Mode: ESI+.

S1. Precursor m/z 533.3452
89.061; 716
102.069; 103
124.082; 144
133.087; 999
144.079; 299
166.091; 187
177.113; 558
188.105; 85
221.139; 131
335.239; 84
Tentative composition C26H49N2O9+. Another ion of the same compound would help confirm this. (p = 0.52). It comes off at 239 s.
Peak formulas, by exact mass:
89.061 = C4H9O2+
133.087 = C6H13O3+
177.113 = C8H17O4+
221.139 = C10H21O5+

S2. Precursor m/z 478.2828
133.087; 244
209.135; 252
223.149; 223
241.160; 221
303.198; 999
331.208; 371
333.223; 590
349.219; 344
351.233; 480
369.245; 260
Tentative composition C26H40NO7+. This spectrum alone may not be enough to confirm it. (p = 0.54). It comes off at 239 s.
Candidates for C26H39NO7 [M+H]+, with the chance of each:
0.19 CC(=O)OC(C)C=CC(=O)NC1CC(C)C(CC=C(C)C=CC2OCCC3(CO3)C2O)OC1C
0.81 something else
Peak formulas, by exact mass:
209.135 = C16H17+
223.149 = C17H19+
241.160 = C17H21O+
303.198 = C19H27O3+
331.208 = C24H27O+
333.223 = C24H29O+
349.219 = C24H29O2+
351.233 = C24H31O2+
369.245 = C24H33O3+

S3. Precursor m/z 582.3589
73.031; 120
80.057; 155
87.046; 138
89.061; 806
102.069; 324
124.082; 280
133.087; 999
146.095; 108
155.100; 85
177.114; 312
Tentative composition C38H48NO4+. Another ion of the same compound would help confirm this. (p = 0.67). It comes off at 246 s.
Peak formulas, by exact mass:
87.046 = C4H7O2+

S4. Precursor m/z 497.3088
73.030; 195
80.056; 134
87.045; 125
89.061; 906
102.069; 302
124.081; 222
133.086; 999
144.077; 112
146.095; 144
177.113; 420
Tentative composition C27H45O8+. This scan alone may not settle the call. (p = 0.61). It comes off at 259 s.
Peak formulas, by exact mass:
73.030 = C3H5O2+
87.045 = C4H7O2+

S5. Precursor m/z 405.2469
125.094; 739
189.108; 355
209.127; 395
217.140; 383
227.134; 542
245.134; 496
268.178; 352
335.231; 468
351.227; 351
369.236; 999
Tentative composition C20H37O8+. This scan alone may not settle the call. Much of the strong signal is not assigned to this ion. It comes off at 284 s.

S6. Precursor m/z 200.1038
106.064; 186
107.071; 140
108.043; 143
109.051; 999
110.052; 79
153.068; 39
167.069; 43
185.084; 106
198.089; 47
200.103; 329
Likely formula C8H13N3O3 ([M+H]+, ion C8H14N3O3+). (p = 0.71). It comes off at 307 s.
Peak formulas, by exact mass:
106.064 = C7H8N+
107.071 = C4H11O3+
108.043 = C6H6NO+
200.103 = C8H14N3O3+ precursor

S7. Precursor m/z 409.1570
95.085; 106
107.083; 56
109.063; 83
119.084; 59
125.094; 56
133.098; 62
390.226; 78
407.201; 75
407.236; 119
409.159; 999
Tentative composition C21H26N2NaO3S+. Another ion of the same compound would help confirm this. (p = 0.62). It comes off at 324 s.
Peak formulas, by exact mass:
95.085 = C7H11+
125.094 = C6H14NaO+
409.159 = C21H26N2NaO3S+ precursor

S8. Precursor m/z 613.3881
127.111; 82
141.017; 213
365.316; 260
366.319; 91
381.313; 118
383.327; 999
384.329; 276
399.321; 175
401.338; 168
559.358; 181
Tentative composition C33H57O10+. It comes off at 333 s.

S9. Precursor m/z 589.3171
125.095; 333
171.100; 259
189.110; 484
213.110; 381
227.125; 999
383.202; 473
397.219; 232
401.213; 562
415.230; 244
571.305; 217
Composition C29H49O12+; not identified further. Much of the strong signal is not assigned to this ion. It comes off at 340 s.

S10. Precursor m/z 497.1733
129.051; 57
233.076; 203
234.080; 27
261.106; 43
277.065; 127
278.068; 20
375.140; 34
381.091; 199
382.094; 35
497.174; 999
Likely formula C25H30O9 ([M+Na]+, ion C25H30NaO9+). It comes off at 343 s.

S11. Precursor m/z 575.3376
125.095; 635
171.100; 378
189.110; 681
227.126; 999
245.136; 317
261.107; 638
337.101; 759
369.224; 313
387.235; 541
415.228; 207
Tentative composition C29H51O11+. It comes off at 346 s.

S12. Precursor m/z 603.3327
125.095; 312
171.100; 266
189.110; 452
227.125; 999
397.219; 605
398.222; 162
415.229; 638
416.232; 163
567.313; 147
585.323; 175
Tentative composition C30H49O12+. What was isolated is the M+2 isotope of that ion. It comes off at 350 s.

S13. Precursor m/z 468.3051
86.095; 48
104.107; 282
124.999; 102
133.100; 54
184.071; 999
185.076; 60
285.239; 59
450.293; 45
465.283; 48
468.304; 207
Composition C22H47NO7P+; not identified further. This scan alone may not settle the call. It comes off at 356 s.

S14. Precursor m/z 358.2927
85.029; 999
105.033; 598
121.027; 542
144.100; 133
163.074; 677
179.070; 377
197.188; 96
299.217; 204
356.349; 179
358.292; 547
Tentative composition C20H40NO4+. This scan alone may not settle the call. (p = 0.89). It comes off at 356 s.
Peak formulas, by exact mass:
85.029 = C4H5O2+
105.033 = C7H5O+
121.027 = C7H5O2+
144.100 = C7H14NO2+
197.188 = C13H25O+

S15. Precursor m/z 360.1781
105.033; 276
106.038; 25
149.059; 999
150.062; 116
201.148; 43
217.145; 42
Tentative composition C20H26NO5+. This scan alone may not settle the call. (p = 0.82). It comes off at 362 s.
Peak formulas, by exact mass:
105.033 = C7H5O+
149.059 = C9H9O2+
201.148 = C11H21O3+
217.145 = C11H21O4+

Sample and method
Sample origin: Homo sapiens
Acquired on: maXis
Preparation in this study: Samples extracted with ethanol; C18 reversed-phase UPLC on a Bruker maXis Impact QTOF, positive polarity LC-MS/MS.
Method: C18 RP-UPLC maXis Impact positive mode
Clinical group: healthy late preterm infant
Material: feces
MassIVE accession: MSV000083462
